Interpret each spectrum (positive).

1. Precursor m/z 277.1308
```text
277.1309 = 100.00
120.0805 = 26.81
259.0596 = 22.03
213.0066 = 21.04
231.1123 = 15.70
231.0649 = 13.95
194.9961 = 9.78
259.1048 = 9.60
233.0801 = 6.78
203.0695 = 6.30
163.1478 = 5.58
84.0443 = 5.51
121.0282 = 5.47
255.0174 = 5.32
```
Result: Ion formula C16H18N2NaO+; adduct and structure open. This ion alone may not settle the call. RT 2.0 min.

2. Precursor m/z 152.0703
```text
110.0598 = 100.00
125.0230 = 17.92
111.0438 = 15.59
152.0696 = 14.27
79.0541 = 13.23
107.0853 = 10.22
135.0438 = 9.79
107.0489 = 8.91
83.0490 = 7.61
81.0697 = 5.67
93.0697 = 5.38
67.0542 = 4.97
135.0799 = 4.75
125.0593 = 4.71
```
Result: Tentatively Acetaminophen, CC(=O)Nc1ccc(O)cc1 (C8H9NO2, [M+H]+). RT 1.7 min.
Peak formulas, by exact mass: 67.0542: C5H7+ (loss of C3H3NO2); 79.0541: C6H7+ (loss of C2H3NO2); 81.0697: C6H9+ (loss of C2HNO2); 83.0490: C5H7O+ (loss of C3H3NO); 93.0697: C7H9+ (loss of CHNO2); 107.0489: C7H7O+ (loss of CH3NO); 110.0598: C6H8NO+ (loss of C2H2O); 111.0438: C6H7O2+ (loss of C2H3N); 125.0593: C7H9O2+ (loss of HCN); 135.0438: C8H7O2+ (loss of NH3); 152.0696: C8H10NO2+ (precursor)
Chance of each structure for C8H9NO2 [M+H]+: Acetaminophen, CC(=O)Nc1ccc(O)cc1 0.50; 3-Acetamidophenol, CC(=O)Nc1cccc(O)c1 0.13; N-(6-oxocyclohexa-1,4-dien-1-yl)acetamide, CC(=O)NC1=CCC=CC1=O 0.03; other 0.34

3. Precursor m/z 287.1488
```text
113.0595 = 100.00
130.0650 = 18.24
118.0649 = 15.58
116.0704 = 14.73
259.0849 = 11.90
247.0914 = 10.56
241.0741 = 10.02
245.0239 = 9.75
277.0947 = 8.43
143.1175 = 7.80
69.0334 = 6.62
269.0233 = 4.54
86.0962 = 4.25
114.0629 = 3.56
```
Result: Tentatively C=C(C)C(=O)OCCOCCOCCOC(=O)C(=C)C (C14H22O6, [M+H]+). RT 1.9 min.
Peak formulas, by exact mass: 69.0334: C4H5O+; 113.0595: C6H9O2+ (loss of C8H14O4)
Chance of each structure for C14H22O6 [M+H]+: C=C(C)C(=O)OCCOCCOCCOC(=O)C(=C)C 0.59; other 0.41

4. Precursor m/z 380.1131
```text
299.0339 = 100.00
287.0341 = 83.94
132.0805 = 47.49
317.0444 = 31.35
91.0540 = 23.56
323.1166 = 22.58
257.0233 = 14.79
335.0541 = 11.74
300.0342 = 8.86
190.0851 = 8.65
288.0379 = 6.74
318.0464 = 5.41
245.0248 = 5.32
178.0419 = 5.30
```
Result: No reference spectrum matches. Formula candidates: C16H23NNaO6S+ (score 0.10, explains 79%). Low-mass fragments fit 132.0805 C9H10N+, 91.0540 C7H7+. RT 1.7 min.

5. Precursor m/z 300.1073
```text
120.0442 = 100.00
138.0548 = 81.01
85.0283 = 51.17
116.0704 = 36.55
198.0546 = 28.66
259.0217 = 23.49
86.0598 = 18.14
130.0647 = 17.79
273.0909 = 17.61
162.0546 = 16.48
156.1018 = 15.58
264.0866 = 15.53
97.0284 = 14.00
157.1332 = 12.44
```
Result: [M+H]+ of C13H17NO7; a weak lead is O=C(O)c1ccccc1NC1OC(CO)C(O)C(O)C1O or something close to it. RT 1.9 min.
Peak formulas, by exact mass: 85.0283: C4H5O2+; 86.0598: C4H8NO+; 97.0284: C5H5O2+; 116.0704: C5H10NO2+ (loss of C8H8O5); 120.0442: C7H6NO+ (loss of C6H12O6); 130.0647: C9H8N+ (loss of C4H10O7); 138.0548: C7H8NO2+ (loss of C6H10O5); 156.1018: C8H14NO2+ (loss of C5H4O5); 162.0546: C9H8NO2+ (loss of C4H10O5); 198.0546: C12H8NO2+ (loss of CH10O5); 264.0866: C13H14NO5+ (loss of 2 H2O)
Chance of each structure for C13H17NO7 [M+H]+: O=C(O)c1ccccc1NC1OC(CO)C(O)C(O)C1O 0.35; anthraniloyl-O-glucose, Nc1ccccc1C(=O)OC1OC(CO)C(O)C(O)C1O 0.06; 2-[(3,4,5,6-tetrahydroxy-2-oxohexyl)amino]benzoic acid, O=C(O)c1ccccc1NCC(=O)C(O)C(O)C(O)CO 0.04; other 0.55

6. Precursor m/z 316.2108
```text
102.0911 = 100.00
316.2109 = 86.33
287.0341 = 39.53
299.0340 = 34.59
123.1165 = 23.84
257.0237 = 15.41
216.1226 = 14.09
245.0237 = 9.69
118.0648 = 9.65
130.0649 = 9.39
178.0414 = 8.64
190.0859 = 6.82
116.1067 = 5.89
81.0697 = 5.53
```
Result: [M+H]+ of C16H29NO5; a weak lead is COC(=O)CCC(=O)OCCN1C(C)(C)CC(O)CC1(C)C or something close to it. RT 1.7 min.
Peak formulas, by exact mass: 81.0697: C6H9+; 102.0911: C5H12NO+; 116.1067: C6H14NO+; 118.0648: C8H8N+ (loss of C8H22O5); 123.1165: C9H15+ (loss of C7H15NO5); 130.0649: C9H8N+ (loss of C7H22O5); 216.1226: C10H18NO4+ (loss of C6H12O); 316.2109: C16H30NO5+ (precursor)
Chance of each structure for C16H29NO5 [M+H]+: COC(=O)CCC(=O)OCCN1C(C)(C)CC(O)CC1(C)C 0.12; C=C(CC(=O)OC)OOCCN1C(C)(C)CC(O)CC1(C)C 0.03; other 0.85

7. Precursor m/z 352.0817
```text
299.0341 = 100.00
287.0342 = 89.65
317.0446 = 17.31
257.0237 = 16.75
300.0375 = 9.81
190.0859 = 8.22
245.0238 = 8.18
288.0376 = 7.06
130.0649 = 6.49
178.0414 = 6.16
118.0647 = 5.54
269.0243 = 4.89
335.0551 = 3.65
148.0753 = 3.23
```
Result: Tentatively CC(=O)Nc1ccc(C(O)C(CO)NC(=O)C(Cl)Cl)cc1 (C13H16Cl2N2O4, [M+NH4]+). Class: Benzene and substituted derivatives. RT 1.7 min.
Peak formulas, by exact mass: 118.0647: C8H8N+; 130.0649: C9H8N+; 178.0414: C10H9ClN+ (loss of C3H11ClN2O4); 190.0859: C11H12NO2+ (loss of C2H8Cl2N2O2); 245.0238: C10H11Cl2N2O+ (loss of C3H9NO3); 257.0237: C11H11Cl2N2O+ (loss of C2H9NO3); 269.0243: C12H11Cl2N2O+ (loss of CH9NO3); 287.0342: C12H13Cl2N2O2+ (loss of CH7NO2); 299.0341: C13H13Cl2N2O2+ (loss of 2 H2O + NH3); 317.0446: C13H15Cl2N2O3+ (loss of H2O + NH3)
Chance of each structure for C13H16Cl2N2O4 [M+NH4]+: CC(=O)Nc1ccc(C(O)C(CO)NC(=O)C(Cl)Cl)cc1 0.67; CC(=O)Nc1cccc(C(O)C(CO)NC(=O)C(Cl)Cl)c1 (in silico) 0.03; other 0.30

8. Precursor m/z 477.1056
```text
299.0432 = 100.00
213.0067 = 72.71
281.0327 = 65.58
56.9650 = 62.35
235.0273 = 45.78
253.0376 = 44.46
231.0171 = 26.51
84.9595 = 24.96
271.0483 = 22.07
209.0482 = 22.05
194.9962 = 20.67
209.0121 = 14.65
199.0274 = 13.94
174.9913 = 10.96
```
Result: Reads as metal adduct ion. RT 2.0 min.

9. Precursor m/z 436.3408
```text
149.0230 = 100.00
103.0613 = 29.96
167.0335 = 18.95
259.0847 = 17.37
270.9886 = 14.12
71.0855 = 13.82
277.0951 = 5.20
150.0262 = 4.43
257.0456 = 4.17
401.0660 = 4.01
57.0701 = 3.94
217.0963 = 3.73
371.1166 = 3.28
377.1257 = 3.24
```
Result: Ion C26H46NO4+, likely [M+NH4]+ of C26H42O4; structure open. Class: Benzene and substituted derivatives. A better scan would help confirm this. RT 1.8 min.
Peak formulas, by exact mass: 71.0855: C5H11+; 149.0230: C8H5O3+; 167.0335: C8H7O4+

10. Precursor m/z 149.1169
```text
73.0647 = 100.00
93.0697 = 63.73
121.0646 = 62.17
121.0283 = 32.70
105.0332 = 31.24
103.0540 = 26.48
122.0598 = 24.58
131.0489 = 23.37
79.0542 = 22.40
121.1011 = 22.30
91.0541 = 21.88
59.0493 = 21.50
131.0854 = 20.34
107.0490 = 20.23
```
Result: Ion C7H17O3+, likely [M+H]+ of C7H16O3; structure open. RT 1.8 min.

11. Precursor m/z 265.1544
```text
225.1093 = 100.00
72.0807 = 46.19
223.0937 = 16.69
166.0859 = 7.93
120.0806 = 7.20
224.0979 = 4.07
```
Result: Ion formula probably C14H21N2O3+. Some main peaks are unassigned, so the spectrum may be mixed. RT 1.8 min.

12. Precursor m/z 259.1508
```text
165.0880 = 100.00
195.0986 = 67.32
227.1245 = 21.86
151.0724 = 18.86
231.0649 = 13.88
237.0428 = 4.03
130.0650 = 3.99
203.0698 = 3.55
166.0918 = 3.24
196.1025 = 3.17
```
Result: Ion C9H19N6O3+, likely [M+H]+ of C9H18N6O3; structure open. A better scan would help confirm this. RT 1.8 min.
Peak formulas, by exact mass: 165.0880: C6H9N6+ (loss of C3H10O3); 195.0986: C7H11N6O+ (loss of C2H8O2); 227.1245: C8H15N6O2+ (loss of CH4O)
Chance of each structure for C9H18N6O3 [M+H]+: COCNc1nc(NCOC)nc(NCOC)n1 0.27; COCNc1nc(N)nc(N(COC)COC)n1 0.07; 4-N,5-N,6-N-tris(methoxymethyl)triazine-4,5,6-triamine, COCNc1nnnc(NCOC)c1NCOC 0.05; other 0.61

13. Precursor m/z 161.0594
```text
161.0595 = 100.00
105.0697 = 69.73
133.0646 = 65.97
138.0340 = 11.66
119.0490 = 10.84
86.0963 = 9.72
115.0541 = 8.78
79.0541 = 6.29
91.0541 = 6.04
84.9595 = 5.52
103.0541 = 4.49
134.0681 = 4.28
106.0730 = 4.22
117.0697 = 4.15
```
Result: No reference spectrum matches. Formula: undetermined. Precursor loses CO to 133.0646, C2H2O to 119.0490, CH2O2 to 115.0541. Low-mass fragments fit 117.0697 C9H9+, 115.0541 C9H7+, 105.0697 C8H9+, 103.0541 C8H7+, 91.0541 C7H7+, 86.0963 C5H12N+, 79.0541 C6H7+. RT 1.9 min.

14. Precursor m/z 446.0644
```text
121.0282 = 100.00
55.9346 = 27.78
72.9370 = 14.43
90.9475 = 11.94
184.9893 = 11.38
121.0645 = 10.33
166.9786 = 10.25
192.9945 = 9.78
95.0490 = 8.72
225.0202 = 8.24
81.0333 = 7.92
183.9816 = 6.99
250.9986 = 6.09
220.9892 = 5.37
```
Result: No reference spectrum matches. Formula candidates: C19H16N3O8S+ (score 0.59, explains 77%). Assuming C19H16N3O8S+: main product ions: 192.9945 C9H5O3S+, 184.9893 C7H5O4S+, 121.0645 C8H9O+, 121.0282 C7H5O2+, 95.0490 C6H7O+, 81.0333 C5H5O+. RT 2.0 min.

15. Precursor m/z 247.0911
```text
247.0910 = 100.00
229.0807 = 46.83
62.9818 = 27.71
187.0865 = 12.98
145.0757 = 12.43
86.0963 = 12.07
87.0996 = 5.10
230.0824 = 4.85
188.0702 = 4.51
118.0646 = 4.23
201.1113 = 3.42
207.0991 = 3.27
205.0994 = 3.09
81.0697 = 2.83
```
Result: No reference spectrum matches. Formula: undetermined. Precursor loses H2O to 229.0807. Low-mass fragments fit 145.0757 C9H9N2+, 118.0646 C8H8N+, 86.0963 C5H12N+, 81.0697 C6H9+. RT 1.8 min.

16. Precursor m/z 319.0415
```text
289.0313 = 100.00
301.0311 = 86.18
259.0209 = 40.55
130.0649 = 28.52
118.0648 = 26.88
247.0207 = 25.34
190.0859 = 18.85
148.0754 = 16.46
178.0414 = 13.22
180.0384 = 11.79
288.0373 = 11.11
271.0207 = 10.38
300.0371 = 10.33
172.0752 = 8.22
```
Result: Reads as metal adduct ion. RT 1.7 min.

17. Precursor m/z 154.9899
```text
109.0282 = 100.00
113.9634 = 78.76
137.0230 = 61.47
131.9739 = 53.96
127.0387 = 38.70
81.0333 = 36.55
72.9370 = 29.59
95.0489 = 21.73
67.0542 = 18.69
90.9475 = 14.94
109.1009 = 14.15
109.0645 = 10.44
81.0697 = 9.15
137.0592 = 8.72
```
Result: Reads as iron adduct ion (FeC4H7N2O+). RT 1.9 min.

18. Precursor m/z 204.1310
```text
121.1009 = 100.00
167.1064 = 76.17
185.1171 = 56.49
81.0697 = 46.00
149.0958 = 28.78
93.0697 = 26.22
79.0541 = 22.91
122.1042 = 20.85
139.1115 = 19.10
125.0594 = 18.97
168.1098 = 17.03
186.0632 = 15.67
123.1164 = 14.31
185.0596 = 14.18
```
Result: Ion C10H19O4+, likely [M+H]+ of C10H18O4; structure open. What was isolated is the M+1 isotope of that ion. RT 1.9 min.

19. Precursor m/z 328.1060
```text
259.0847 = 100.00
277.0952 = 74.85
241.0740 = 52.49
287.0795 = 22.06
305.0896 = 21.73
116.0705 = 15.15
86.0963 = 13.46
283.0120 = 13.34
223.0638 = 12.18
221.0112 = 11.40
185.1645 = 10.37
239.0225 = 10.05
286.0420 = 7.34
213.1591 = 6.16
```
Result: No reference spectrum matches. Formula: undetermined. Low-mass fragments fit 116.0705 C5H10NO2+, 86.0963 C5H12N+. RT 1.8 min.

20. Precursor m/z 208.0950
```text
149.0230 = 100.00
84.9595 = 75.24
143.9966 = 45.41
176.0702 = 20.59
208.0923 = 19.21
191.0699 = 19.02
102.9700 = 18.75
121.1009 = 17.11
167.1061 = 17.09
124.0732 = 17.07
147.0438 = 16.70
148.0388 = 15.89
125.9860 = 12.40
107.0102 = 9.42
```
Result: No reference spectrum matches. Formula: undetermined. Low-mass fragments fit 121.1009 C9H13+. RT 1.8 min.

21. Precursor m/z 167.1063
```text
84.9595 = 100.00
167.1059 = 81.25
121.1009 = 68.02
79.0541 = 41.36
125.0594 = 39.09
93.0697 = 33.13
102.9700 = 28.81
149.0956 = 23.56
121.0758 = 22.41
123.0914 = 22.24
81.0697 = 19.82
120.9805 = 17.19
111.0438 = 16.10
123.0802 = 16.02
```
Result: Ion C10H15O2+, likely [M+H]+ of C10H14O2; structure open. RT 1.7 min.
Peak formulas, by exact mass: 79.0541: C6H7+ (loss of C4H8O2); 81.0697: C6H9+ (loss of C4H6O2); 93.0697: C7H9+ (loss of C3H6O2); 111.0438: C6H7O2+ (loss of C4H8); 121.1009: C9H13+ (loss of CH2O2); 123.0802: C8H11O+ (loss of C2H4O); 125.0594: C7H9O2+ (loss of C3H6); 149.0956: C10H13O+ (loss of H2O); 167.1059: C10H15O2+ (precursor)
Chance of each structure for C10H14O2 [M+H]+: Perillic acid, C=C(C)C1CC=C(C(=O)O)CC1 0.10; myrtenic acid, CC1(C)C2CC=C(C(=O)O)C1C2 0.06; other 0.84

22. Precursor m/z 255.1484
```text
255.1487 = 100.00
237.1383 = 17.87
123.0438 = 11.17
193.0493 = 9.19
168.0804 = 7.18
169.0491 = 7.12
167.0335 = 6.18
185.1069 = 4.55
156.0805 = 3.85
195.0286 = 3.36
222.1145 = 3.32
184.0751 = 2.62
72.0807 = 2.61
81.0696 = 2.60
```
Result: Ion C16H19N2O+, likely [M+H]+ of C16H18N2O; structure open. RT 1.7 min.
Peak formulas, by exact mass: 72.0807: C4H10N+ (loss of C12H9NO); 81.0696: C6H9+ (loss of C10H10N2O); 156.0805: C11H10N+ (loss of C5H9NO); 168.0804: C12H10N+ (loss of C4H9NO); 184.0751: C12H10NO+ (loss of C4H9N); 185.1069: C12H13N2+ (loss of C4H6O); 222.1145: C15H14N2+•; 237.1383: C16H17N2+ (loss of H2O); 255.1487: C16H19N2O+ (precursor)

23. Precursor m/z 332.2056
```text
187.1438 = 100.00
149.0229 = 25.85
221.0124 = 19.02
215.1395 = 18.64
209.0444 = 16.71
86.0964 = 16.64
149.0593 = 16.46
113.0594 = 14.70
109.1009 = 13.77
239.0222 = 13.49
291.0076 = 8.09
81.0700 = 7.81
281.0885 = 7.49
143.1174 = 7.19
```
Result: Ion formula probably C16H30NO6+. A better scan would help confirm this. Some main peaks are unassigned, so the spectrum may be mixed. RT 1.8 min.

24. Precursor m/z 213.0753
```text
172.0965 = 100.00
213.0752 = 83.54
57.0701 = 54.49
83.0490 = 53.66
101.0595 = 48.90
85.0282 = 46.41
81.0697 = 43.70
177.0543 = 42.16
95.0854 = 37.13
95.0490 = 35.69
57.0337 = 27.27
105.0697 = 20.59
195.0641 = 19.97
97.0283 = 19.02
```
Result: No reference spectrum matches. Formula: undetermined. Precursor loses H2O to 195.0641, 2 H2O to 177.0543. Low-mass fragments fit 105.0697 C8H9+, 101.0595 C5H9O2+, 97.0283 C5H5O2+, 95.0854 C7H11+, 95.0490 C6H7O+, 85.0282 C4H5O2+, 83.0490 C5H7O+, 81.0697 C6H9+, 57.0701 C4H9+, 57.0337 C3H5O+. RT 1.9 min.

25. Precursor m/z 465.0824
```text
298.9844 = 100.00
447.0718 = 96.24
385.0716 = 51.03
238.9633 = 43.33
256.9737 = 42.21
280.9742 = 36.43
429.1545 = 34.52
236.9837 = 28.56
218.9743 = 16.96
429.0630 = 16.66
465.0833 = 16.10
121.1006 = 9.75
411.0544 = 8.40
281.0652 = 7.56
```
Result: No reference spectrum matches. Formula candidates: C21H21O10S+ (score 0.43, explains 80%); C15H22N4O9PS+ (score 0.12, explains 83%). Precursor loses H2O to 447.0718. Low-mass fragments fit 121.1006 C9H13+. RT 1.8 min.

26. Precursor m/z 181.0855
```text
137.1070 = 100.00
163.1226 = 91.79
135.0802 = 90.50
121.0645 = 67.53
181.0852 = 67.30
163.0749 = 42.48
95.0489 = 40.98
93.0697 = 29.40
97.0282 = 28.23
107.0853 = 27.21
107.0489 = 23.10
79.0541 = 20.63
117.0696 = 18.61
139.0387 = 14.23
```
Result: Ion formula C10H13O3+; adduct and structure open. RT 1.8 min.
Peak formulas, by exact mass: 79.0541: C6H7+ (loss of C4H6O3); 93.0697: C7H9+ (loss of C3H4O3); 95.0489: C6H7O+ (loss of C4H6O2); 97.0282: C5H5O2+ (loss of C5H8O); 107.0489: C7H7O+ (loss of C3H6O2); 107.0853: C8H11+ (loss of C2H2O3); 117.0696: C9H9+ (loss of CH2O2 + H2O); 121.0645: C8H9O+ (loss of C2H4O2); 135.0802: C9H11O+ (loss of CH2O2); 139.0387: C7H7O3+ (loss of C3H6); 163.0749: C10H11O2+ (loss of H2O); 181.0852: C10H13O3+ (precursor)

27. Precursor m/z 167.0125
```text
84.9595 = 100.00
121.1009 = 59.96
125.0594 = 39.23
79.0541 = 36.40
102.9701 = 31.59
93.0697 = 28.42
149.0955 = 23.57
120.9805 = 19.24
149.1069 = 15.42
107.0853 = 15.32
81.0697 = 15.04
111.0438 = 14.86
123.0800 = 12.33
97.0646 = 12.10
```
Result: Reads as calcium adduct ion (CaC5H7N2O2+). A better scan would help confirm this. RT 1.9 min.

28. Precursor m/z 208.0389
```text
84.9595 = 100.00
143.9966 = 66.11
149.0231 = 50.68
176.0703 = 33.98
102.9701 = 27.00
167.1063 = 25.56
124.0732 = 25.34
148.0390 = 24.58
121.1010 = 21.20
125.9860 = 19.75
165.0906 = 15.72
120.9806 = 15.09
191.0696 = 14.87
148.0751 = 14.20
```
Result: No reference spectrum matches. Formula: undetermined. RT 1.9 min.

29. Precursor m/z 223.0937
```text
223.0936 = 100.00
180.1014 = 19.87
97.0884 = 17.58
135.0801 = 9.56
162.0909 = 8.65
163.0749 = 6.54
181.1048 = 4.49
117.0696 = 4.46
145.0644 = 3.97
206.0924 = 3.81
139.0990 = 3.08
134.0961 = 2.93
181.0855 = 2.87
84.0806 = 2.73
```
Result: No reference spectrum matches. Formula: undetermined. Low-mass fragments fit 84.0806 C5H10N+. RT 1.7 min.

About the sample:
Instrument: Q Exactive
Study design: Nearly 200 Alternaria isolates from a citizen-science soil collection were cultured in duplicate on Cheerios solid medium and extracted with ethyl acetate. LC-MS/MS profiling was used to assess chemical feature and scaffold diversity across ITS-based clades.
Sample metadata: method: C18 reverse phase, positive ESI, Q Exactive; run type: pooled QC
Data set: Chemical and Genetic Fungal Diversity
